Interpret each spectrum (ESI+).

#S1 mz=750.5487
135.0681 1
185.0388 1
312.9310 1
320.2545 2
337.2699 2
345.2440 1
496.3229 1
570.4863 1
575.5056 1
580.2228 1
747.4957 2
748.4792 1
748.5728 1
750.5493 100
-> Tentative composition C41H77NNaO9+. Another ion of the same compound would help confirm this. RT 721 s.
Assigned peaks: 570.4863 C35H65NNaO3+ | 750.5493 C41H77NNaO9+ precursor

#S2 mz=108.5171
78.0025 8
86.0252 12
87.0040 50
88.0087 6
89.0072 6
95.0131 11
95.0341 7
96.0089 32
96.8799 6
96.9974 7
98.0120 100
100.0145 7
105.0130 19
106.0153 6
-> Formula: undetermined. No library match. RT 881 s.

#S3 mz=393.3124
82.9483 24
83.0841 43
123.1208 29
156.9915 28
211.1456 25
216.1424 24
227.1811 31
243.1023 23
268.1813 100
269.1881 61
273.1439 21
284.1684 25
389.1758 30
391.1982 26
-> Fragments with one fitting formula: 83.0841 C6H11+. Formula candidates: C28H41O+, score 0.14. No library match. RT 740 s.

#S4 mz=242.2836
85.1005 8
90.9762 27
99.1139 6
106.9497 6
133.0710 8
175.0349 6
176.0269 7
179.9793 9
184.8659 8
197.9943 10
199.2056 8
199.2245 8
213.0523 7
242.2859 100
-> Fragments with one fitting formula: 85.1005 C6H13+. Formula: undetermined. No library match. RT 849 s.

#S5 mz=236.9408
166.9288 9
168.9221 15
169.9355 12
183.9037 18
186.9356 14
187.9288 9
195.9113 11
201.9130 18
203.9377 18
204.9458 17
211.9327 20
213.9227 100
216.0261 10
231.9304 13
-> Likely inorganic or metal-containing ion. A better scan would help confirm this. RT 901 s.

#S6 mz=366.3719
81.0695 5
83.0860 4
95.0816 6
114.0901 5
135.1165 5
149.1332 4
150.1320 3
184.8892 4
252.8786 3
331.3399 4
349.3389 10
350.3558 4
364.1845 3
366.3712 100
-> The ion is C24H48NO+. A better scan would help confirm this. RT 735 s.

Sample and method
Organism or sample type: Citrus sinensis
Instrument: maXis 4G
Preparation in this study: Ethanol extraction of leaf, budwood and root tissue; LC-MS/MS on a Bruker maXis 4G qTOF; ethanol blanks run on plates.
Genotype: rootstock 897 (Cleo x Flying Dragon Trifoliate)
Extract: ethanol
Health: Sick
Setting: orchard grove
Disease rating: 4
Material: Roots
Strain: Ruby Red scion
Title: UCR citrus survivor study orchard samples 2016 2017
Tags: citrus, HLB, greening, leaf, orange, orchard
